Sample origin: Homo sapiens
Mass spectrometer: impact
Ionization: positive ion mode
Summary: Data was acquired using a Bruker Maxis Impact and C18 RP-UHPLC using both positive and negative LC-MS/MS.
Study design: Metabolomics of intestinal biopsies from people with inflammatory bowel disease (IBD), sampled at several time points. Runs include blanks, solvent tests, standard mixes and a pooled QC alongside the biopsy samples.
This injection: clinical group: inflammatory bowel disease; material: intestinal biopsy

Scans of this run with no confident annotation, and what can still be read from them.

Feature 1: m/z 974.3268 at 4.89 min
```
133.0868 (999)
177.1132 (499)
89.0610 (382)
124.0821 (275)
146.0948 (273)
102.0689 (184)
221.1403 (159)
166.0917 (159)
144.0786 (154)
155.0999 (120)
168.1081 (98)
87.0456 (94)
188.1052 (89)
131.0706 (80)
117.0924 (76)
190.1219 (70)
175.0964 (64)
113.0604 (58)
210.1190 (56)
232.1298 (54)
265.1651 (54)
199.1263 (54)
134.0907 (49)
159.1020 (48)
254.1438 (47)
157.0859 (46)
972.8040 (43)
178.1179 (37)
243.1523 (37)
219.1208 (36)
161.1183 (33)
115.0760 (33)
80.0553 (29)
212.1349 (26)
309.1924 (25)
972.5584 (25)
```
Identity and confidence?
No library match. No confident formula. Small ions: 117.0924 C6H13O2+, 113.0604 C6H9O2+, 89.0610 C4H9O2+.

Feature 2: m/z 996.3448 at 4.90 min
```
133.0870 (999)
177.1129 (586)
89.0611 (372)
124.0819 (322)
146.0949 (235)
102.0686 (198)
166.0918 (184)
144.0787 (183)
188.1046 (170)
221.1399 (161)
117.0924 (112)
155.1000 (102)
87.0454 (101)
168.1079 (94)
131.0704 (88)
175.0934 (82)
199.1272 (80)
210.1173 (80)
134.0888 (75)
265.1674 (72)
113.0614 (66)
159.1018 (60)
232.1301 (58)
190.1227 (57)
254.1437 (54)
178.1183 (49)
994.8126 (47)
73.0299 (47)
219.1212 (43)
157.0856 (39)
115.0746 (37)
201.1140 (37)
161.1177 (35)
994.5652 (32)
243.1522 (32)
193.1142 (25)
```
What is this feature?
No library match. No confident formula. Small ions: 117.0924 C6H13O2+.

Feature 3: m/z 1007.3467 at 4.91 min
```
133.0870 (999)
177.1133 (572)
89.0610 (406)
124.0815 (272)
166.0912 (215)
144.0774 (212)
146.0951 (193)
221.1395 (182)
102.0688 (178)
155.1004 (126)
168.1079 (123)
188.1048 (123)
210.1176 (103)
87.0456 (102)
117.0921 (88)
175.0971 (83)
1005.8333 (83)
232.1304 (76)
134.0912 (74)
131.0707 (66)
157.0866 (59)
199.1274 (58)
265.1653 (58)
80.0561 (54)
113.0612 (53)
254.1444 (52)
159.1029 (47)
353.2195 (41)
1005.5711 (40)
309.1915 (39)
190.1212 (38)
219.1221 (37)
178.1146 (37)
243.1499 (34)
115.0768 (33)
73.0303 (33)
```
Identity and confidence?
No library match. No confident formula. Small ions: 117.0921 C6H13O2+.

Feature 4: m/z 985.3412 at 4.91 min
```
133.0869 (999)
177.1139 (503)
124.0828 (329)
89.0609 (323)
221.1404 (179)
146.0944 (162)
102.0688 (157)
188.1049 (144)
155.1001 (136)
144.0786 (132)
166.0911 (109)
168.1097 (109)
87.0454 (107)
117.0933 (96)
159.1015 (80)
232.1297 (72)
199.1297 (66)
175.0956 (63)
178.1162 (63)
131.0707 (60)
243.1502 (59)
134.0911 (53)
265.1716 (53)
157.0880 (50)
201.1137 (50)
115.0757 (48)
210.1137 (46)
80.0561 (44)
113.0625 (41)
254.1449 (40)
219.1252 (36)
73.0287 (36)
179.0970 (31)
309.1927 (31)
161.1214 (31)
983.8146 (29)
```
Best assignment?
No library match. No confident formula. Small ions: 89.0609 C4H9O2+.

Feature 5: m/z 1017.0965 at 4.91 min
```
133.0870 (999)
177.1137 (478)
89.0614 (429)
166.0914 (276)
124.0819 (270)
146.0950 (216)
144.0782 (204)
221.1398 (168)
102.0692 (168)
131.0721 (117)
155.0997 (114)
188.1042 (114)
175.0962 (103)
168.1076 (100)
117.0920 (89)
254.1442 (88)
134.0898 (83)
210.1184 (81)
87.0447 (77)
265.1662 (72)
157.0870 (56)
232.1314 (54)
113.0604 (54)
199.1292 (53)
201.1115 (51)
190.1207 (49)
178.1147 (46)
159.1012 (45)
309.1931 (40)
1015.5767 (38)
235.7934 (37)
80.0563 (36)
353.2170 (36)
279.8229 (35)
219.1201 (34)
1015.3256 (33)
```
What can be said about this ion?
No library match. No confident formula. Small ions: 157.0870 C8H13O3+, 117.0920 C6H13O2+, 113.0604 C6H9O2+, 87.0447 C4H7O2+.

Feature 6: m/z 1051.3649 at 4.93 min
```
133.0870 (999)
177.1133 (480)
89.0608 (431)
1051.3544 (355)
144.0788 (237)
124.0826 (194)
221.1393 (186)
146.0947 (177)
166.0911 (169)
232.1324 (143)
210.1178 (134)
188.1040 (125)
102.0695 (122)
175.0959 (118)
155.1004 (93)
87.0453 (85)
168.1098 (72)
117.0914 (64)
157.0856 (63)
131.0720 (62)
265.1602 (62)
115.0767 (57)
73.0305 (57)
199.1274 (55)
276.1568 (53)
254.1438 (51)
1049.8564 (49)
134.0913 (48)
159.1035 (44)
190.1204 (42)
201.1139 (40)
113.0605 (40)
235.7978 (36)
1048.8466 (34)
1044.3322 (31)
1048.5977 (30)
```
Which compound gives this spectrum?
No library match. No confident formula. Small ions: 115.0767 C6H11O2+, 89.0608 C4H9O2+, 87.0453 C4H7O2+.

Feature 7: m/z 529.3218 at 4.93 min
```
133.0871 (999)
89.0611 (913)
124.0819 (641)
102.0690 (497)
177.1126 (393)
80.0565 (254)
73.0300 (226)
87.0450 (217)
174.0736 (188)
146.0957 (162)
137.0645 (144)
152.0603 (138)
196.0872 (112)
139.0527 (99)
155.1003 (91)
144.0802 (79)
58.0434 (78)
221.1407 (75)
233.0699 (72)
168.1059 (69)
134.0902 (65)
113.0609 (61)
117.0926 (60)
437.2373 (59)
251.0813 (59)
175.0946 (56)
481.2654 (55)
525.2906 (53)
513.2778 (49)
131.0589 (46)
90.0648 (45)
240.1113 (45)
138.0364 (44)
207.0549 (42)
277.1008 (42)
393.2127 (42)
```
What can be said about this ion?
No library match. No confident formula. Small ions: 113.0609 C6H9O2+, 87.0450 C4H7O2+.

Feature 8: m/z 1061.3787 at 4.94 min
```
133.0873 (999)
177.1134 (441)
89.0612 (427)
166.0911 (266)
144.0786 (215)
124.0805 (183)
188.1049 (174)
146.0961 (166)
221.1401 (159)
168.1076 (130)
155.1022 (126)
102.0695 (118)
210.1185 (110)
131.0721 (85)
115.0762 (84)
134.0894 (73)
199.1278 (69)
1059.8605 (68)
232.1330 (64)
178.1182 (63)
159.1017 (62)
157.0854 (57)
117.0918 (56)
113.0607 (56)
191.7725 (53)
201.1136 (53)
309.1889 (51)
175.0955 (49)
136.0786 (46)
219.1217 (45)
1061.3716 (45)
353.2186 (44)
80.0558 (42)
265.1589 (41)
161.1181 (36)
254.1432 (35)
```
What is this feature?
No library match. No confident formula. Small ions: 117.0918 C6H13O2+, 115.0762 C6H11O2+, 113.0607 C6H9O2+.

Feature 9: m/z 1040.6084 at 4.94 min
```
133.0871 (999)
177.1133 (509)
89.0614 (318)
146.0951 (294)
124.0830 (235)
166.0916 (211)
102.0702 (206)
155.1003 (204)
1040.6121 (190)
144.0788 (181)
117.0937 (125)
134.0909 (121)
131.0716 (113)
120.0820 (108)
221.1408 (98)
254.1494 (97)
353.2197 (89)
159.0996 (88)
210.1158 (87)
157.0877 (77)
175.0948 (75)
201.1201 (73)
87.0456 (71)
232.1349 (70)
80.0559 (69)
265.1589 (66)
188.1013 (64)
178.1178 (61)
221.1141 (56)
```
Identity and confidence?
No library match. No confident formula. Small ions: 157.0877 C8H13O3+, 120.0820 C8H10N+.

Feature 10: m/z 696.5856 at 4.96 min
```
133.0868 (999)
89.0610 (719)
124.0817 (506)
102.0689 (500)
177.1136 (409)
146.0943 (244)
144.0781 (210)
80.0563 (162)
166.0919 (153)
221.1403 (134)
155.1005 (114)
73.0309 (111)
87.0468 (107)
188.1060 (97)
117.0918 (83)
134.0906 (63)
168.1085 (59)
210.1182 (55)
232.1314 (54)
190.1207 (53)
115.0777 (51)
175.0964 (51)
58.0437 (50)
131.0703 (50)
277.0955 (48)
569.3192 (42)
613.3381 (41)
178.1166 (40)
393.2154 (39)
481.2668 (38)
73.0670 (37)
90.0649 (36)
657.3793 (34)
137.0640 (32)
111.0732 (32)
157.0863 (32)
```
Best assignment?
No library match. No confident formula. Small ions: 117.0918 C6H13O2+.

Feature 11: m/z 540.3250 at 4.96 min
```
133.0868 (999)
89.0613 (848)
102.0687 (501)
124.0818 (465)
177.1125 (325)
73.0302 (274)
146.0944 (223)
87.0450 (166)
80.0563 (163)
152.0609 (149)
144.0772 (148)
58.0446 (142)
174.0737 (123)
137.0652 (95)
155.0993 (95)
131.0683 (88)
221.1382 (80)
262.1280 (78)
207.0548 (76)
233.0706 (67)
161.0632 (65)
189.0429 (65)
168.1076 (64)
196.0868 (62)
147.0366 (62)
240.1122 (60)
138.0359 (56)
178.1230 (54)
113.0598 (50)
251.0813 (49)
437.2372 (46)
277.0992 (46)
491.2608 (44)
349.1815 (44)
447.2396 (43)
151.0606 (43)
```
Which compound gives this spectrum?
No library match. No confident formula. Small ions: 87.0450 C4H7O2+.

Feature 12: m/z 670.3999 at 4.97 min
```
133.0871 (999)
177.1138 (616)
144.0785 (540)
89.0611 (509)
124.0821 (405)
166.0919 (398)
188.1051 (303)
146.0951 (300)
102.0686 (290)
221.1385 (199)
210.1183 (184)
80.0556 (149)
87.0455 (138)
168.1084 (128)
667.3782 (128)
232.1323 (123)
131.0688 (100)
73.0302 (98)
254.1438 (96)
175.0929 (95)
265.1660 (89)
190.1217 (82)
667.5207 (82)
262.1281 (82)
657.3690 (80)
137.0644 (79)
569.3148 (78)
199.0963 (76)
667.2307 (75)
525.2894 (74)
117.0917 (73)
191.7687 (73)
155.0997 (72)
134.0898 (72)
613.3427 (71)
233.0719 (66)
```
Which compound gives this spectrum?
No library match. No confident formula. Small ions: 117.0917 C6H13O2+.

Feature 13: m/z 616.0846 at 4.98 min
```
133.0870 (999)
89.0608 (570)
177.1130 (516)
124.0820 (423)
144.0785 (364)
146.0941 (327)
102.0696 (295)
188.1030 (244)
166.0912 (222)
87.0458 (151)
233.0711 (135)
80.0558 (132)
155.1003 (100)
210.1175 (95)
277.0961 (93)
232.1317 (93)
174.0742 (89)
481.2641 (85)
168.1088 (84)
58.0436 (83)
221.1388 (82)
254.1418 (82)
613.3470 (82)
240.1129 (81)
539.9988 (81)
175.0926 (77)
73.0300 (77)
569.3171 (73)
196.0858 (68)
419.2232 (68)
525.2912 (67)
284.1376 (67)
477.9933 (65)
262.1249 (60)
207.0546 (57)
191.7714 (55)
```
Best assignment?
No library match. No confident formula. Small ions: 89.0608 C4H9O2+.

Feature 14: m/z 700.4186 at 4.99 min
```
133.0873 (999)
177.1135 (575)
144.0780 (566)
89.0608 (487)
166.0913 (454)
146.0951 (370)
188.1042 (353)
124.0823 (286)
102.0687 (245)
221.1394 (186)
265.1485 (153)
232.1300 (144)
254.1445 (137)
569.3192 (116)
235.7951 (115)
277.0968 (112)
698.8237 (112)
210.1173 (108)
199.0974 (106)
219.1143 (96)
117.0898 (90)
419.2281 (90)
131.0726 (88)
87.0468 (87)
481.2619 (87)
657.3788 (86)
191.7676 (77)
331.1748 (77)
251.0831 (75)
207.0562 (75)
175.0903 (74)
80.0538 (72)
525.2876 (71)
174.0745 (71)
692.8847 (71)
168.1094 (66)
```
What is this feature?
Ion formula probably C32H62NO15+. The call may need more than this one scan. Confidence 0.55.
Peak assignments: 89.0608: C4H9O2+ | 199.0974: C10H15O4+ | 265.1485: C18H19NO+• | 277.0968: C14H15NO5+• | 569.3192: C26H49O13+

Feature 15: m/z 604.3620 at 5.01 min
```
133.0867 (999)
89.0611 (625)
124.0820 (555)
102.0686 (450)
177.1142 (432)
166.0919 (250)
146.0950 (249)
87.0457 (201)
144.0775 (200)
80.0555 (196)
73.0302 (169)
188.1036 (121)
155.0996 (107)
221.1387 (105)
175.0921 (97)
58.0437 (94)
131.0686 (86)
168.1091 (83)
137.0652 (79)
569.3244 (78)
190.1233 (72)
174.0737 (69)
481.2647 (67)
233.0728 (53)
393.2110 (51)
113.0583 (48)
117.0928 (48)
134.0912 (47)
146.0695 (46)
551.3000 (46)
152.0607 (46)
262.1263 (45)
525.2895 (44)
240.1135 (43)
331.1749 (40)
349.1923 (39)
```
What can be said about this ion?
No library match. No confident formula.

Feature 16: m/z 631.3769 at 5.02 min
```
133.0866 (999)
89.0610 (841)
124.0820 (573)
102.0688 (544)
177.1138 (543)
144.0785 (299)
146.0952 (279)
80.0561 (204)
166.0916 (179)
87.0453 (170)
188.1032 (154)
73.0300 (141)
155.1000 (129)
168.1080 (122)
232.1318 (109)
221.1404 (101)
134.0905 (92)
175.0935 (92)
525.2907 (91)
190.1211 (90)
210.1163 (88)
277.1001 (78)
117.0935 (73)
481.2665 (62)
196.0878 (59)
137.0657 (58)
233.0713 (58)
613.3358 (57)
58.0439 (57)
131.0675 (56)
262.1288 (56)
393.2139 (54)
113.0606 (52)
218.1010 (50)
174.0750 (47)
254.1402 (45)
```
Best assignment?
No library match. No confident formula. Small ions: 113.0606 C6H9O2+, 87.0453 C4H7O2+.
